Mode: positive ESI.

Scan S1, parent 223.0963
149.060	100	C9H9O2+ loss of C3H6O2
191.070	27	C11H11O3+ loss of CH4O
163.075	17	C10H11O2+ loss of C2H4O2
155.975	11
200.973	11
150.063	11
141.959	10
147.044	10	C9H7O2+ loss of C3H8O2
123.044	9	C7H7O2+ loss of C5H8O2
223.096	7	precursor
113.964	6
177.957	6
156.982	6
159.969	6
121.065	4	C8H9O+ loss of C4H6O3
182.962	4
192.074	4
70.065	4
71.049	3
93.070	3
164.079	3
81.034	2
174.993	2
137.964	2
81.070	2
120.081	2
135.080	2
153.959	2
Interpretation: Likely formula C12H14O4 ([M+H]+, ion C12H15O4+). Eluted at 2.5 min.

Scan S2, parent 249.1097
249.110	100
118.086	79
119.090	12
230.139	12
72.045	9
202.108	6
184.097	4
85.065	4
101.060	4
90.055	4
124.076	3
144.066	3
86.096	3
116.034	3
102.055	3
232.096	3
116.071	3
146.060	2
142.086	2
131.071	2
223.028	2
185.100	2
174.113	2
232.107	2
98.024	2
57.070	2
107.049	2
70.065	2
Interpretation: The ion is C12H18NaO4+. This ion alone may not settle the call. Much of the strong signal is not assigned to this ion. Eluted at 2.5 min.

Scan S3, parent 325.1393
191.082	100	C10H11N2O2+ from *n1c(=O)c(=O)[nH]c2cc(C)c(C)cc21
307.129	34	C15H19N2O5+ loss of H2O
325.139	22	precursor
81.034	16	C5H5O+
69.034	12	C4H5O+
192.085	12
99.044	10	C5H7O2+
308.132	6
175.087	6	C10H11N2O+ loss of C5H10O5
71.049	6	C4H7O+
117.055	3
57.034	3
289.118	2
Interpretation: Likely Quinoxalinedione + 2Methyl +, Cc1cc2[nH]c(=O)c(=O)n(CC(O)C(O)C(O)CO)c2cc1C (C15H20N2O6, [M+H]+). Likely class: Diazanaphthalenes. Eluted at 2.4 min.
Ranked candidates for C15H20N2O6 [M+H]+: Quinoxalinedione + 2Methyl +, Cc1cc2[nH]c(=O)c(=O)n(CC(O)C(O)C(O)CO)c2cc1C, p=0.84; not listed, p=0.16

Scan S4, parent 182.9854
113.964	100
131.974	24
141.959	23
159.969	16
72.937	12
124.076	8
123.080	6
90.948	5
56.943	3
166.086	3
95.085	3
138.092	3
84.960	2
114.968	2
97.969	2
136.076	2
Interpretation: Likely inorganic or metal-containing ion. Eluted at 2.5 min.

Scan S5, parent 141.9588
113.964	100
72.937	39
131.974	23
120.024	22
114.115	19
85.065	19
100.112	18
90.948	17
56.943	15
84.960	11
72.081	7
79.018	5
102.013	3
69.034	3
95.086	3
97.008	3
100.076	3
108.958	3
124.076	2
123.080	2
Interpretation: Likely inorganic or metal-containing ion. Eluted at 2.5 min.

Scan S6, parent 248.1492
118.086	100	C5H12NO2+ from *NCCC(=O)OCC
230.138	11	C11H20NO4+ loss of H2O
72.045	10	C3H6NO+ loss of C8H16O4
202.108	9	C9H16NO4+ loss of C2H6O
248.149	8	precursor
184.097	7	C9H14NO3+ loss of C2H8O2
119.090	6
116.034	4	C4H6NO3+ loss of C7H16O2
102.055	4
124.076	4
86.096	4
101.060	3
85.065	3
90.055	3
160.133	3
144.066	3
124.087	2
142.086	2
173.129	2
Interpretation: Likely CCOC(=O)CCNC(=O)C(O)C(C)(C)CO (C11H21NO5, [M+H]+). Likely class: Carboxylic acids and derivatives. Eluted at 2.5 min.
Ranked candidates for C11H21NO5 [M+H]+: CCOC(=O)CCNC(=O)C(O)C(C)(C)CO, p=0.74; not listed, p=0.26

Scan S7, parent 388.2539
89.060	100	C4H9O2+ from *CCOCCO
133.086	59	C6H13O3+ from *CCOCCOCCO
371.227	16	C16H35O9+ loss of NH3
177.112	15	C8H17O4+ from *CCOCCOCCOCCO
90.063	4
87.044	4	C4H7O2+
134.089	4
86.096	3
372.230	3
327.201	2
283.175	2
Interpretation: Likely Octaethylene glycol, OCCOCCOCCOCCOCCOCCOCCOCCO (C16H34O9, [M+NH4]+). Likely class: Organooxygen compounds. Eluted at 2.4 min.
Ranked candidates for C16H34O9 [M+NH4]+: Octaethylene glycol, OCCOCCOCCOCCOCCOCCOCCOCCO, p=0.90; not listed, p=0.10

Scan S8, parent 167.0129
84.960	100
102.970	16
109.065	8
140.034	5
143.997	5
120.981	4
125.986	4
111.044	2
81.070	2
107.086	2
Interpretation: Likely inorganic or metal-containing ion. Eluted at 2.6 min.

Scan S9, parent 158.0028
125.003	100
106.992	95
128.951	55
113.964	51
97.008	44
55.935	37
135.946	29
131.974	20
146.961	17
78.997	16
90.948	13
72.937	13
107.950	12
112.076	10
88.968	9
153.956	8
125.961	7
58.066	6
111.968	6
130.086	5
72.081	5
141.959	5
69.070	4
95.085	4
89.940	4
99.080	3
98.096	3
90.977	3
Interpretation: Likely iron adduct ion: FeC5H10O2+. A better scan would help confirm this. Eluted at 2.4 min.

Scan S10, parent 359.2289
86.096	100	C5H12N+
200.140	65	C9H18N3O2+ loss of C7H13NO3
183.113	19	C9H15N2O2+ loss of C7H16N2O3
70.065	18	C4H8N+
228.134	15	C10H18N3O3+ loss of C6H13NO2
155.118	14	C8H15N2O+
201.124	13	C9H17N2O3+ loss of C7H14N2O2
141.103	10	C7H13N2O+
132.102	9	C6H14NO2+
229.118	6	C10H17N2O4+ loss of C6H14N2O
72.081	5	C4H10N+
213.123	5	C10H17N2O3+ loss of C6H14N2O2
87.100	4
116.071	4	C5H10NO2+
59.050	4
201.143	4
188.071	3
120.081	3
84.081	3
217.134	3
138.092	2
167.070	2
87.055	2
229.137	2
88.039	2
110.023	2
Interpretation: [M+H]+ of C16H30N4O5; a weak lead is Asn-Leu-Ile, CCC(C)C(NC(=O)C(CC(C)C)NC(=O)C(N)CC(N)=O)C(=O)O or something close to it. Likely class: Polypeptides. Eluted at 2.5 min.

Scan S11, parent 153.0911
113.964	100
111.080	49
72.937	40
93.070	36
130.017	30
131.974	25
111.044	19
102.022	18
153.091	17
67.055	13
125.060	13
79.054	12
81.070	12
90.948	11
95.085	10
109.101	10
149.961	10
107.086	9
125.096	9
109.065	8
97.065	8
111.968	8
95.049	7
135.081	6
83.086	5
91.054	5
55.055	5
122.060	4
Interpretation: Likely formula C9H12O2 ([M+H]+, ion C9H13O2+). Much of the strong signal is not assigned to this ion. Eluted at 2.5 min.

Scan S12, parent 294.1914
136.076	100	C8H10NO+ loss of C5H18O5
70.065	58	C4H8N+
273.055	50
120.081	35	C8H10N+ loss of C5H18O6
255.045	32
278.060	32
86.096	32	C5H12N+
146.060	32	C9H8NO+ loss of C4H20O5
100.112	25	C6H14N+ loss of C7H14O6
84.081	22	C5H10N+
107.049	22	C7H7O+ loss of C6H21NO5
174.055	20
148.097	19	C6H14NO3+ loss of C7H14O3
72.081	19	C4H10N+
101.060	17	C5H9O2+ loss of C8H19NO4
130.086	16	C6H12NO2+ loss of C7H16O4
104.034	16	C3H6NO3+ loss of C10H22O3
88.039	16	C3H6NO2+
195.043	15
94.065	14	C6H8N+
121.102	14	C9H13+ loss of C4H15NO6
237.160	12
133.065	12	C9H9O+ loss of C4H19NO5
110.060	12	C6H8NO+ loss of C7H20O5
81.034	12	C5H5O+
136.960	12
61.921	9
Interpretation: Tentative composition C13H28NO6+. This ion alone may not settle the call. Eluted at 2.5 min.

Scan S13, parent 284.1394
284.139	100	precursor
134.097	22	C9H12N+ loss of C7H6N2O2
162.091	13	C10H12NO+ loss of C6H6N2O
89.060	11
269.116	8	C15H15N3O2+•
86.096	8	C5H12N+ loss of C11H6N2O2
59.050	6	C3H7O+
150.055	3	C8H8NO2+ loss of C8H10N2
142.159	3
103.075	3	C5H11O2+ loss of C11H7N3
72.081	3	C4H10N+
70.065	3	C4H8N+
133.086	3
138.092	3	C8H12NO+ loss of C8H6N2O
140.071	2	C7H10NO2+ loss of C9H8N2
189.055	2
239.138	2
135.100	2
221.129	2
81.034	2	C5H5O+
252.113	2	C15H14N3O+ loss of CH4O
249.075	2
267.134	2
270.117	2
261.767	2
145.969	1
138.994	1
71.049	1	C4H7O+
Interpretation: Likely formula C16H17N3O2 ([M+H]+, ion C16H18N3O2+). Eluted at 2.4 min.

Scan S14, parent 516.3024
89.060	100	C4H9O2+
133.086	56	C6H13O3+
87.044	44	C4H7O2+
99.044	39	C5H7O2+
111.044	22	C6H7O2+
155.070	19	C8H11O3+
69.034	17	C4H5O+
83.049	13	C5H7O+
125.060	9	C7H9O2+
499.275	8	C22H43O12+ loss of NH3
177.112	7	C8H17O4+
70.065	7
173.081	7	C8H13O4+
131.070	7	C6H11O3+
195.123	6	C8H19O5+
151.097	5	C6H15O4+
73.029	5	C3H5O2+
287.149	4
107.070	4	C4H11O3+
95.049	4	C6H7O+
86.096	4
261.133	4	C12H21O6+
129.055	4	C6H9O3+
134.090	4
136.076	4
243.123	3
90.063	3
305.160	3
Interpretation: Tentative composition C22H46NO12+. Eluted at 2.6 min.
Ranked candidates for C22H42O12 [M+NH4]+: OCCOCCOCCOCCOC1COC2C(OCCOCCOCCOCCO)COC12, p=0.28; O=C(CCCCC(=O)OCCOCCOCCOCCO)OCCOCCOCCOCCO, p=0.06; OCCOCCOCCOCCOCCOC1COC2C(OCCOCCOCCO)COC12 (in silico), p=0.03; not listed, p=0.63

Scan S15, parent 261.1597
202.087	100	C12H12NO2+ from *C(Cc1c[nH]c2ccccc12)C(=O)OC
160.076	57	C10H10NO+ loss of C5H11NO
60.081	37	C3H10N+ protonated trimethylamine
203.090	14
261.159	5	precursor
161.079	4
170.060	4
239.000	4
Interpretation: Likely COC(=O)C(Cc1c[nH]c2ccccc12)[N+](C)(C)C (C15H21N2O2, [M]+). Likely class: Carboxylic acids and derivatives. Eluted at 2.5 min.
Ranked candidates for C15H21N2O2 [M]+: COC(=O)C(Cc1c[nH]c2ccccc12)[N+](C)(C)C, p=0.72; not listed, p=0.28

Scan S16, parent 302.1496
159.092	100	C10H11N2+ loss of C6H9NO3
239.000	65
285.123	59	C16H17N2O3+ loss of NH3
86.096	35	C5H12N+
116.071	31	C5H10NO2+ loss of C11H10N2O
70.065	30	C4H8N+
170.060	29	C11H8NO+ loss of C5H12N2O2
143.118	27	C7H15N2O+ loss of C9H5NO2
132.081	21	C9H10N+ loss of C7H10N2O3
114.055	20	C5H8NO2+ loss of C11H12N2O
144.081	20	C10H10N+ loss of C6H10N2O3
262.016	16
178.979	14
286.127	13
130.066	11	C9H8N+ loss of C7H12N2O3
160.095	10
121.065	9	C8H9O+ loss of C8H11N3O2
257.128	9	C15H17N2O2+ loss of CH3NO
119.049	8	C8H7O+ loss of C8H13N3O2
208.990	8
302.151	7	precursor
171.076	7	C7H11N2O3+ loss of C9H9N
280.026	6
171.113	6	C8H15N2O2+ loss of C8H5NO
144.102	6	C7H14NO2+ loss of C9H6N2O
172.075	6	C11H10NO+ loss of C5H10N2O2
283.108	5
72.081	5	C4H10N+
Interpretation: [M+H]+ of C16H19N3O3; a weak lead is trp-pro, NC(Cc1c[nH]c2ccccc12)C(=O)N1CCCC1C(=O)O or something close to it. Likely class: Carboxylic acids and derivatives. Eluted at 2.5 min.
Ranked candidates for C16H19N3O3 [M+H]+: trp-pro, NC(Cc1c[nH]c2ccccc12)C(=O)N1CCCC1C(=O)O, p=0.70; not listed, p=0.30

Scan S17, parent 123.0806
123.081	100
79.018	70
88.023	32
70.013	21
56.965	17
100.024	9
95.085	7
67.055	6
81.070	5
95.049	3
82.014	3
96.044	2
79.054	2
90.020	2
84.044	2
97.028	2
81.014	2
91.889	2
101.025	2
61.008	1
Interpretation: Likely formula C8H10O ([M+H]+, ion C8H11O+). Eluted at 2.6 min.

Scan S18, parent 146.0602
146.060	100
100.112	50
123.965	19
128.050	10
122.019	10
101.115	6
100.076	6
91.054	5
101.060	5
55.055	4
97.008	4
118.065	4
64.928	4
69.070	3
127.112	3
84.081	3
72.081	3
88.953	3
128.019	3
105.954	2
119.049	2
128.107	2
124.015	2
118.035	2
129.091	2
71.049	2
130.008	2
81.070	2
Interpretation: The ion is C9H8NO+. A better scan would help confirm this. Eluted at 2.4 min.

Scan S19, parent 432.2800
89.060	100	C4H9O2+ from *CCOCCO
133.086	55	C6H13O3+ from *CCOCCOCCO
177.112	11	C8H17O4+ from *CCOCCOCCOCCO
415.253	9	C18H39O10+ loss of NH3
87.044	5	C4H7O2+
134.089	4
90.063	4
86.096	4
70.065	3
Interpretation: Likely Nonaethylene glycol, OCCOCCOCCOCCOCCOCCOCCOCCOCCO (C18H38O10, [M+NH4]+). Likely class: Organooxygen compounds. Eluted at 2.5 min.
Ranked candidates for C18H38O10 [M+NH4]+: Nonaethylene glycol, OCCOCCOCCOCCOCCOCCOCCOCCOCCO, p=0.87; not listed, p=0.13

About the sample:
Sample origin: Homo sapiens
MS platform: Q Exactive
Preparation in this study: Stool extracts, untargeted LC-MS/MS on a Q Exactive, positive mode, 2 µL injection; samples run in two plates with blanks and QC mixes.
Clinical group: schizophrenia
Method: positive mode, Q Exactive
Material: stool
Study: Schizophrenia and aging study
